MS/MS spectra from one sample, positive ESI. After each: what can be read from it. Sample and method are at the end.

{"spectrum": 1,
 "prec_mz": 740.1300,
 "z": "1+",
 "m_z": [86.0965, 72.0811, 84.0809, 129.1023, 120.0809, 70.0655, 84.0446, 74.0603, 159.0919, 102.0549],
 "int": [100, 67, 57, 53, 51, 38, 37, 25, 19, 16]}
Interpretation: Low-mass fragments fit 159.0919 C10H11N2+, 120.0809 C8H10N+, 102.0549 C4H8NO2+, 86.0965 C5H12N+, 84.0809 C5H10N+, 84.0446 C4H6NO+, 74.0603 C3H8NO+, 72.0811 C4H10N+, 70.0655 C4H8N+. Possible markers: 159.0919 (tryptophan immonium), 120.0809 (phenylalanine immonium), 86.0965 (leucine or isoleucine immonium). It comes off at 240 s.

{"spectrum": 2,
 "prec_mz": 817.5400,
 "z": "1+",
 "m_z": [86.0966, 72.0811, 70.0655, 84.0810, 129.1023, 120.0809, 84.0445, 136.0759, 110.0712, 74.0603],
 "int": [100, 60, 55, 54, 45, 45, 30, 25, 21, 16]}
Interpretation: Low-mass fragments fit 136.0759 C8H10NO+, 120.0809 C8H10N+, 110.0712 C5H8N3+, 86.0966 C5H12N+, 84.0810 C5H10N+, 84.0445 C4H6NO+, 74.0603 C3H8NO+, 72.0811 C4H10N+, 70.0655 C4H8N+. Possible markers: 136.0759 (tyrosine immonium), 120.0809 (phenylalanine immonium), 110.0712 (histidine immonium). It comes off at 267 s.

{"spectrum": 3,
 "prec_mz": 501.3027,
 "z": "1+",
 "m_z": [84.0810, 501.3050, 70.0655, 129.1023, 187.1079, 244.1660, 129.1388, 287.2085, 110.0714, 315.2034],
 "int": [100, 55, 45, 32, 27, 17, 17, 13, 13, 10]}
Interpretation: Best ion formula, uncertain: C22H41N6O7+. It comes off at 20 s.
Fragment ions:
  70.0655 C4H8N+
  84.0810 C5H10N+
  110.0714 C5H8N3+
  129.1388 C7H17N2+
  187.1079 C8H15N2O3+
  244.1660 C11H22N3O3+
  287.2085 C13H27N4O3+
  315.2034 C14H27N4O4+ (loss of C8H14N2O3)
  501.3050 C22H41N6O7+ precursor

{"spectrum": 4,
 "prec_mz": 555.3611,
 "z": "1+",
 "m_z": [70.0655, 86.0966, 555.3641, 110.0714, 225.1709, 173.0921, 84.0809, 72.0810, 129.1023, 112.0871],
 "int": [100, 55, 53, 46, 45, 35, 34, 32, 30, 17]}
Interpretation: Likely formula C25H46N8O6 ([M+H]+, ion C25H47N8O6+). It comes off at 133 s.
Fragment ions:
  70.0655 C4H8N+
  72.0810 C4H10N+
  84.0809 C5H10N+
  86.0966 C5H12N+
  110.0714 C5H8N3+
  112.0871 C5H10N3+
  173.0921 C7H13N2O3+
  225.1709 C11H21N4O+
  555.3641 C25H47N8O6+ precursor

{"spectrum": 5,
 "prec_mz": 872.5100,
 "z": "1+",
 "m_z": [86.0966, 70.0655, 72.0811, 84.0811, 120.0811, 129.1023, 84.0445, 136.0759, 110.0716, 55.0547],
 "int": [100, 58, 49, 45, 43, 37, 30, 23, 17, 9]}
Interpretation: Low-mass fragments fit 136.0759 C8H10NO+, 120.0811 C8H10N+, 110.0716 C5H8N3+, 86.0966 C5H12N+, 84.0811 C5H10N+, 84.0445 C4H6NO+, 72.0811 C4H10N+, 70.0655 C4H8N+, 55.0547 C4H7+. Possible markers: 136.0759 (tyrosine immonium), 120.0811 (phenylalanine immonium), 110.0716 (histidine immonium). It comes off at 297 s.

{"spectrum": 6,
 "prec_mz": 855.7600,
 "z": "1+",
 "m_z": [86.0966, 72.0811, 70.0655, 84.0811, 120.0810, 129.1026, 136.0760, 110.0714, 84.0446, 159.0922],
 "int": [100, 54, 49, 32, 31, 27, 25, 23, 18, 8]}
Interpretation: Low-mass fragments fit 159.0922 C10H11N2+, 136.0760 C8H10NO+, 120.0810 C8H10N+, 110.0714 C5H8N3+, 86.0966 C5H12N+, 84.0811 C5H10N+, 84.0446 C4H6NO+, 72.0811 C4H10N+, 70.0655 C4H8N+. Possible markers: 136.0760 (tyrosine immonium), 120.0810 (phenylalanine immonium), 110.0714 (histidine immonium). It comes off at 327 s.

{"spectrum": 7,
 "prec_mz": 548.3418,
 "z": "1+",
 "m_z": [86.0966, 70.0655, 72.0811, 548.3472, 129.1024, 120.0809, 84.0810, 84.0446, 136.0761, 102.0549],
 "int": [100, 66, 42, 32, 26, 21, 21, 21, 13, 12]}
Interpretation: Best ion formula, uncertain: C28H46N5O6+. This scan alone may not settle the call. It comes off at 219 s.
Fragment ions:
  70.0655 C4H8N+
  72.0811 C4H10N+
  84.0446 C4H6NO+
  84.0810 C5H10N+
  86.0966 C5H12N+
  102.0549 C4H8NO2+
  120.0809 C8H10N+
  136.0761 C8H10NO+
  548.3472 C28H46N5O6+ precursor

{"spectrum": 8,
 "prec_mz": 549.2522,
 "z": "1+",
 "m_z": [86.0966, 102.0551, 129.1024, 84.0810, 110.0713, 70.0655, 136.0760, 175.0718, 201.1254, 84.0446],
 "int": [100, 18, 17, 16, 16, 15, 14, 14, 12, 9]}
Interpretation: Best ion formula, uncertain: C21H37N6O11+. This scan alone may not settle the call. It comes off at 39 s.
Fragment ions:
  70.0655 C4H8N+
  84.0446 C4H6NO+
  84.0810 C5H10N+
  86.0966 C5H12N+
  102.0551 C4H8NO2+
  110.0713 C5H8N3+
  136.0760 C8H10NO+
  175.0718 C6H11N2O4+
  201.1254 C12H15N3+•

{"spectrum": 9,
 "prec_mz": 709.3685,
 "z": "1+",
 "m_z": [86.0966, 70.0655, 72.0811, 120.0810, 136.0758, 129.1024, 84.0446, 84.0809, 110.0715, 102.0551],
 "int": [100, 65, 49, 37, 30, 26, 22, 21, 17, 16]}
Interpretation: Low-mass fragments fit 136.0758 C8H10NO+, 120.0810 C8H10N+, 110.0715 C5H8N3+, 102.0551 C4H8NO2+, 86.0966 C5H12N+, 84.0809 C5H10N+, 84.0446 C4H6NO+, 72.0811 C4H10N+, 70.0655 C4H8N+. Possible markers: 136.0758 (tyrosine immonium), 120.0810 (phenylalanine immonium), 110.0715 (histidine immonium). It comes off at 209 s.

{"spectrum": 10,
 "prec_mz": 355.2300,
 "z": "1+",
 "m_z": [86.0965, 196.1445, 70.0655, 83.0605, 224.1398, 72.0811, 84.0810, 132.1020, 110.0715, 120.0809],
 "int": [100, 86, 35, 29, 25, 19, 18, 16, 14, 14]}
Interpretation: Low-mass fragments fit 132.1020 C6H14NO2+, 120.0809 C8H10N+, 110.0715 C5H8N3+, 86.0965 C5H12N+, 84.0810 C5H10N+, 83.0605 C4H7N2+, 72.0811 C4H10N+, 70.0655 C4H8N+. Possible markers: 86.0965 (leucine or isoleucine immonium), 84.0810 (lysine or pipecolate immonium), 70.0655 (proline immonium). It comes off at 160 s.

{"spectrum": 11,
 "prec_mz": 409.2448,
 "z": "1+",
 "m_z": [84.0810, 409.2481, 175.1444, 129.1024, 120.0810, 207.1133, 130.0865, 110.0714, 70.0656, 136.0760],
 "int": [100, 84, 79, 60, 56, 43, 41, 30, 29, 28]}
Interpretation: Low-mass fragments fit 136.0760 C8H10NO+, 130.0865 C6H12NO2+, 120.0810 C8H10N+, 110.0714 C5H8N3+, 84.0810 C5H10N+, 70.0656 C4H8N+. Possible markers: 136.0760 (tyrosine immonium), 120.0810 (phenylalanine immonium), 110.0714 (histidine immonium). Candidate ion formulas, none certain: C20H33N4O5+ (96% of fragment height). It comes off at 25 s.

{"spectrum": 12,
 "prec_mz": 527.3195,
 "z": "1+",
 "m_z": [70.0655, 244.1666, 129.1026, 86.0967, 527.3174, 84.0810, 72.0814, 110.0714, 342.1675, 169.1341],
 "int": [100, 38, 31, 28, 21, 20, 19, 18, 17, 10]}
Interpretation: Best ion formula, uncertain: C24H43N6O7+. This scan alone may not settle the call. It comes off at 115 s.
Fragment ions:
  70.0655 C4H8N+
  72.0814 C4H10N+
  84.0810 C5H10N+
  86.0967 C5H12N+
  110.0714 C5H8N3+
  169.1341 C9H17N2O+
  244.1666 C11H22N3O3+
  527.3174 C24H43N6O7+ precursor

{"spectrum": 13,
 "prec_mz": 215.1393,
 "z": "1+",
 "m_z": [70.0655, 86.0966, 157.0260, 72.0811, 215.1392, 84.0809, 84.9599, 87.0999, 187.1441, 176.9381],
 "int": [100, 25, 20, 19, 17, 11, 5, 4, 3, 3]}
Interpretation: [M+H]+ of C10H18N2O3; a weak lead is H-Pro-Val-OH, CC(C)C(NC(=O)C1CCCN1)C(=O)O or something close to it. Likely class: Carboxylic acids and derivatives. It comes off at 74 s.
Fragment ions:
  70.0655 C4H8N+ (loss of C6H11NO3)
  72.0811 C4H10N+ (loss of C6H9NO3)
  84.0809 C5H10N+ (loss of C5H9NO3)
  86.0966 C5H12N+ (loss of C5H7NO3)
  215.1392 C10H19N2O3+ precursor
Possible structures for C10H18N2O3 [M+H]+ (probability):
  50% H-Pro-Val-OH, CC(C)C(NC(=O)C1CCCN1)C(=O)O
  50% other

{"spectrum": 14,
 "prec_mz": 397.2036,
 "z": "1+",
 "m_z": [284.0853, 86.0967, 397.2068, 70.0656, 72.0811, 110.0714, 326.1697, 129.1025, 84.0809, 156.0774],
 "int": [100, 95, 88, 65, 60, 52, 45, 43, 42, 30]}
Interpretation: Best ion formula, uncertain: C16H30N4NaO6+. This scan alone may not settle the call. It comes off at 43 s.
Fragment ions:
  70.0656 C4H8N+
  72.0811 C4H10N+
  84.0809 C5H10N+
  86.0967 C5H12N+
  110.0714 C5H8N3+
  156.0774 C6H10N3O2+
  284.0853 C9H15N3NaO6+ (loss of C7H15N)
  326.1697 C13H25N3NaO5+ (loss of C3H5NO)
  397.2068 C16H30N4NaO6+ precursor

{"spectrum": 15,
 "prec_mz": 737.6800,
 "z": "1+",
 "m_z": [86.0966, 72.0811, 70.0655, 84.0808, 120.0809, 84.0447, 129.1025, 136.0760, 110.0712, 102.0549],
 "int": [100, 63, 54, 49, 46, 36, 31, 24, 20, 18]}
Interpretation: Low-mass fragments fit 136.0760 C8H10NO+, 120.0809 C8H10N+, 110.0712 C5H8N3+, 102.0549 C4H8NO2+, 86.0966 C5H12N+, 84.0808 C5H10N+, 84.0447 C4H6NO+, 72.0811 C4H10N+, 70.0655 C4H8N+. Possible markers: 136.0760 (tyrosine immonium), 120.0809 (phenylalanine immonium), 110.0712 (histidine immonium). It comes off at 296 s.

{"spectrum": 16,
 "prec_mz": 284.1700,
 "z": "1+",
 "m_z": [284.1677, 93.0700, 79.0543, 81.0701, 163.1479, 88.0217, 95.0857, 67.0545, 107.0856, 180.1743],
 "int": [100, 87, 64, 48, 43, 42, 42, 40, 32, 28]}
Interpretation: Best ion formula, uncertain: C15H26NO2S+. It comes off at 302 s.
Fragment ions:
  67.0545 C5H7+
  79.0543 C6H7+
  81.0701 C6H9+
  88.0217 C3H6NS+ (loss of C12H20O2)
  93.0700 C7H9+ (loss of C8H17NO2S)
  95.0857 C7H11+ (loss of C8H15NO2S)
  107.0856 C8H11+ (loss of C7H15NO2S)
  163.1479 C12H19+ (loss of C3H7NO2S)
  180.1743 C12H22N+ (loss of C3H4O2S)
  284.1677 C15H26NO2S+ precursor

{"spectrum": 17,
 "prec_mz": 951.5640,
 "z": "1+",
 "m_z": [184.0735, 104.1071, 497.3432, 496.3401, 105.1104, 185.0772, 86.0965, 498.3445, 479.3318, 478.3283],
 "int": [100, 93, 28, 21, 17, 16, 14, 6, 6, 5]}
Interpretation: Low-mass fragments fit 104.1071 C5H14NO+, 86.0965 C5H12N+. Possible markers: 104.1071 (choline). It comes off at 372 s.

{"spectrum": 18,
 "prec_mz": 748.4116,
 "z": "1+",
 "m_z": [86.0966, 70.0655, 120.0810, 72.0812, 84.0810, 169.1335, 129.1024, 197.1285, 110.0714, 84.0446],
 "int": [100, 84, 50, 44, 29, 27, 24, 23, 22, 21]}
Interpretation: Low-mass fragments fit 120.0810 C8H10N+, 110.0714 C5H8N3+, 86.0966 C5H12N+, 84.0810 C5H10N+, 84.0446 C4H6NO+, 72.0812 C4H10N+, 70.0655 C4H8N+. Possible markers: 120.0810 (phenylalanine immonium), 110.0714 (histidine immonium), 86.0966 (leucine or isoleucine immonium). It comes off at 238 s.

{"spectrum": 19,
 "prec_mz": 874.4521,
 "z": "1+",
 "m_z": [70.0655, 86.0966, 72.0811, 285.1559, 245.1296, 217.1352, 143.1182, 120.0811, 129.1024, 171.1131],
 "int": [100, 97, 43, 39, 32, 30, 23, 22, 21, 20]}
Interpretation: Likely formula C41H63N9O10S ([M+H]+, ion C41H64N9O10S+). Likely class: Polypeptides. It comes off at 213 s.
Fragment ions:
  70.0655 C4H8N+
  72.0811 C4H10N+
  86.0966 C5H12N+
  120.0811 C8H10N+
  143.1182 C7H15N2O+
  171.1131 C8H15N2O2+

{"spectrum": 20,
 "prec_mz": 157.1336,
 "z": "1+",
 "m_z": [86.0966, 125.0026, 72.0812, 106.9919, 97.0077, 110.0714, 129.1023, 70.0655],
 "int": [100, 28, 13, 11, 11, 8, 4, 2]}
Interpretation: Best ion formula, uncertain: C8H17N2O+. Possibly formed in the source. It comes off at 74 s.
Fragment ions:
  72.0812 C4H10N+ (loss of C4H7NO)
  86.0966 C5H12N+ (loss of C3H5NO)

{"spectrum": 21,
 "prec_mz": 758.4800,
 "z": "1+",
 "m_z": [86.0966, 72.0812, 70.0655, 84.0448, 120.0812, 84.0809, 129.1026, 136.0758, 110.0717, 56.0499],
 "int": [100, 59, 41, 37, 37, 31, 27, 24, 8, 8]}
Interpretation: Low-mass fragments fit 136.0758 C8H10NO+, 120.0812 C8H10N+, 86.0966 C5H12N+, 84.0809 C5H10N+, 84.0448 C4H6NO+, 72.0812 C4H10N+, 70.0655 C4H8N+, 56.0499 C3H6N+. Possible markers: 136.0758 (tyrosine immonium), 120.0812 (phenylalanine immonium), 86.0966 (leucine or isoleucine immonium). It comes off at 329 s.

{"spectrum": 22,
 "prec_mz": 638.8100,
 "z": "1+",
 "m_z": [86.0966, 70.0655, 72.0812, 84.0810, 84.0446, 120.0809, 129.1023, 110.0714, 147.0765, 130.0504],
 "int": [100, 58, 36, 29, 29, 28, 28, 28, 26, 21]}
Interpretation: Low-mass fragments fit 147.0765 C5H11N2O3+, 130.0504 C5H8NO3+, 120.0809 C8H10N+, 110.0714 C5H8N3+, 86.0966 C5H12N+, 84.0810 C5H10N+, 84.0446 C4H6NO+, 72.0812 C4H10N+, 70.0655 C4H8N+. Possible markers: 120.0809 (phenylalanine immonium), 110.0714 (histidine immonium), 86.0966 (leucine or isoleucine immonium). It comes off at 236 s.

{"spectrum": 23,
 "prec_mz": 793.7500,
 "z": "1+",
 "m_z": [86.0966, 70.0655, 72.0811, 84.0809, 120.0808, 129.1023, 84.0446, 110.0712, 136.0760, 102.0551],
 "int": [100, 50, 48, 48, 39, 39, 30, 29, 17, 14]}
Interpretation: Low-mass fragments fit 136.0760 C8H10NO+, 120.0808 C8H10N+, 110.0712 C5H8N3+, 102.0551 C4H8NO2+, 86.0966 C5H12N+, 84.0809 C5H10N+, 84.0446 C4H6NO+, 72.0811 C4H10N+, 70.0655 C4H8N+. Possible markers: 136.0760 (tyrosine immonium), 120.0808 (phenylalanine immonium), 110.0712 (histidine immonium). It comes off at 275 s.

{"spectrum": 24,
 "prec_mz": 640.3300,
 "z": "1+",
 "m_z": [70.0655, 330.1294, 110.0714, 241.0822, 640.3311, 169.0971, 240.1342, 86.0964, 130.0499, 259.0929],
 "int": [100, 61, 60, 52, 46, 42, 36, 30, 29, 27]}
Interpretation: Likely formula C28H45N7O10 ([M+H]+, ion C28H46N7O10+). Likely class: Polypeptides. This scan alone may not settle the call. It comes off at 136 s.
Fragment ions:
  70.0655 C4H8N+
  86.0964 C5H12N+
  110.0714 C5H8N3+
  130.0499 C5H8NO3+
  169.0971 C8H13N2O2+
  240.1342 C11H18N3O3+
  241.0822 C10H13N2O5+
  259.0929 C10H15N2O6+
  640.3311 C28H46N7O10+ precursor

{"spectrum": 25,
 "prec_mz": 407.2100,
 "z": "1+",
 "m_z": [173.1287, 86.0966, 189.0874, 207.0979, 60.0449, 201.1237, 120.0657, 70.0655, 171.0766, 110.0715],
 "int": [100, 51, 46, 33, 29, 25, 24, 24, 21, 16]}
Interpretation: Low-mass fragments fit 173.1287 C8H17N2O2+, 171.0766 C7H11N2O3+, 120.0657 C4H10NO3+, 110.0715 C5H8N3+, 86.0966 C5H12N+, 70.0655 C4H8N+, 60.0449 C2H6NO+. Possible markers: 110.0715 (histidine immonium), 86.0966 (leucine or isoleucine immonium), 70.0655 (proline immonium). It comes off at 30 s.

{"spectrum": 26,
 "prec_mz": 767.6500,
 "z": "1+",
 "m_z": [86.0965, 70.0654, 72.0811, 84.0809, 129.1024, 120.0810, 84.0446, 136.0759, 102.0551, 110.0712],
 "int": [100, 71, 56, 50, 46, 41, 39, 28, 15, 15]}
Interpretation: Low-mass fragments fit 136.0759 C8H10NO+, 120.0810 C8H10N+, 110.0712 C5H8N3+, 102.0551 C4H8NO2+, 86.0965 C5H12N+, 84.0809 C5H10N+, 84.0446 C4H6NO+, 72.0811 C4H10N+, 70.0654 C4H8N+. Possible markers: 136.0759 (tyrosine immonium), 120.0810 (phenylalanine immonium), 86.0965 (leucine or isoleucine immonium). It comes off at 307 s.

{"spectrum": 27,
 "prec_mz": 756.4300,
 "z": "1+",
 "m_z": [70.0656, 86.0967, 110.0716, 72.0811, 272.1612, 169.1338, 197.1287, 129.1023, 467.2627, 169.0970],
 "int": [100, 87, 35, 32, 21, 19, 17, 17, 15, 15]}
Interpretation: Low-mass fragments fit 169.1338 C9H17N2O+, 110.0716 C5H8N3+, 86.0967 C5H12N+, 72.0811 C4H10N+, 70.0656 C4H8N+. Possible markers: 110.0716 (histidine immonium), 86.0967 (leucine or isoleucine immonium), 70.0656 (proline immonium). It comes off at 168 s.

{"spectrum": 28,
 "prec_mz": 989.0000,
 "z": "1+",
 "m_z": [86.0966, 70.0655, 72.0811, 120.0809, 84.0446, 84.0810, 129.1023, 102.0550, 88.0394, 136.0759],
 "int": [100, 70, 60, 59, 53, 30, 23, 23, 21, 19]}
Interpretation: Low-mass fragments fit 136.0759 C8H10NO+, 120.0809 C8H10N+, 102.0550 C4H8NO2+, 88.0394 C3H6NO2+, 86.0966 C5H12N+, 84.0810 C5H10N+, 84.0446 C4H6NO+, 72.0811 C4H10N+, 70.0655 C4H8N+. Possible markers: 136.0759 (tyrosine immonium), 120.0809 (phenylalanine immonium), 86.0966 (leucine or isoleucine immonium). It comes off at 284 s.

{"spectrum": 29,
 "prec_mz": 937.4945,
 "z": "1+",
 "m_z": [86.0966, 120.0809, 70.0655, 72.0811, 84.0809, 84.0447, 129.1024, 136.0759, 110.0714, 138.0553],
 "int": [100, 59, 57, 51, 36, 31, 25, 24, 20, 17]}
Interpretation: Low-mass fragments fit 138.0553 C7H8NO2+, 136.0759 C8H10NO+, 120.0809 C8H10N+, 110.0714 C5H8N3+, 86.0966 C5H12N+, 84.0809 C5H10N+, 84.0447 C4H6NO+, 72.0811 C4H10N+, 70.0655 C4H8N+. Possible markers: 136.0759 (tyrosine immonium), 120.0809 (phenylalanine immonium), 110.0714 (histidine immonium). It comes off at 307 s.

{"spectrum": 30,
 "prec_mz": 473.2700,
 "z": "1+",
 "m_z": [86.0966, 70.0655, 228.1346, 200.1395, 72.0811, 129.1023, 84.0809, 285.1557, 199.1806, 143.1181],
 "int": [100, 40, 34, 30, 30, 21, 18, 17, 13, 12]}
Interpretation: Likely formula C20H36N6O7 ([M+H]+, ion C20H37N6O7+). This scan alone may not settle the call. It comes off at 152 s.
Fragment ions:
  70.0655 C4H8N+
  72.0811 C4H10N+
  84.0809 C5H10N+
  86.0966 C5H12N+
  143.1181 C7H15N2O+
  199.1806 C11H23N2O+
  200.1395 C9H18N3O2+
  228.1346 C10H18N3O3+
  285.1557 C12H21N4O4+ (loss of C8H16N2O3)

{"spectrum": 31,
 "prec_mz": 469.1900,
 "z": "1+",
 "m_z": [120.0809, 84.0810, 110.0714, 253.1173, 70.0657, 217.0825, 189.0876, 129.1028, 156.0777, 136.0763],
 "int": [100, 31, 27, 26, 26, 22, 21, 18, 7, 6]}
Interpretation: Best ion formula, uncertain: C18H30N4NaO9+. Another ion of the same compound would help confirm this. It comes off at 46 s.
Fragment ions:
  70.0657 C4H8N+
  84.0810 C5H10N+
  110.0714 C5H8N3+
  120.0809 C8H10N+
  136.0763 C8H10NO+
  189.0876 C7H13N2O4+
  217.0825 C8H13N2O5+
  253.1173 C10H18N2NaO4+

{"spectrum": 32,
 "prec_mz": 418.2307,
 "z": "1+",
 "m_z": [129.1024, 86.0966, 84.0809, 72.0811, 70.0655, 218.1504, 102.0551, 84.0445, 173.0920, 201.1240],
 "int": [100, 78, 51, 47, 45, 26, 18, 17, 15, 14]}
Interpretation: Low-mass fragments fit 173.0920 C7H13N2O3+, 102.0551 C4H8NO2+, 86.0966 C5H12N+, 84.0809 C5H10N+, 84.0445 C4H6NO+, 72.0811 C4H10N+, 70.0655 C4H8N+. Possible markers: 86.0966 (leucine or isoleucine immonium), 84.0809 (lysine or pipecolate immonium), 84.0445 (glutamate or glutamine fragment). It comes off at 122 s.

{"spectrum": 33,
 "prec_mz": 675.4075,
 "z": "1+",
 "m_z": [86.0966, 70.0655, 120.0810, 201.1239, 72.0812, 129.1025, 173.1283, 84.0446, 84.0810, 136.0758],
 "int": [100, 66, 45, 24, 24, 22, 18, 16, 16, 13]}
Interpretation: Low-mass fragments fit 136.0758 C8H10NO+, 120.0810 C8H10N+, 86.0966 C5H12N+, 84.0810 C5H10N+, 84.0446 C4H6NO+, 72.0812 C4H10N+, 70.0655 C4H8N+. Possible markers: 120.0810 (phenylalanine immonium), 86.0966 (leucine or isoleucine immonium), 84.0810 (lysine or pipecolate immonium). Candidate ion formulas, none certain: C33H59N2O12+ (95% of fragment height). It comes off at 227 s.

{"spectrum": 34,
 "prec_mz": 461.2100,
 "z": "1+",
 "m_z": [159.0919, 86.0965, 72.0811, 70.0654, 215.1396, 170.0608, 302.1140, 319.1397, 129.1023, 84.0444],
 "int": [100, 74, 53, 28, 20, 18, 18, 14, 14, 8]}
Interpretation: Low-mass fragments fit 159.0919 C10H11N2+, 86.0965 C5H12N+, 84.0444 C4H6NO+, 72.0811 C4H10N+, 70.0654 C4H8N+. Possible markers: 159.0919 (tryptophan immonium), 86.0965 (leucine or isoleucine immonium), 70.0654 (proline immonium). Candidate ion formulas, none certain: C24H33N2O5S+ (100% of fragment height). It comes off at 108 s.

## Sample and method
Species: Mus musculus
Instrument: Q Exactive
Method: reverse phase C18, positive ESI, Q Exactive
Extract: methanol-water (1:1)
Title: ABX 3D Mouse Plates 1-16
Accession: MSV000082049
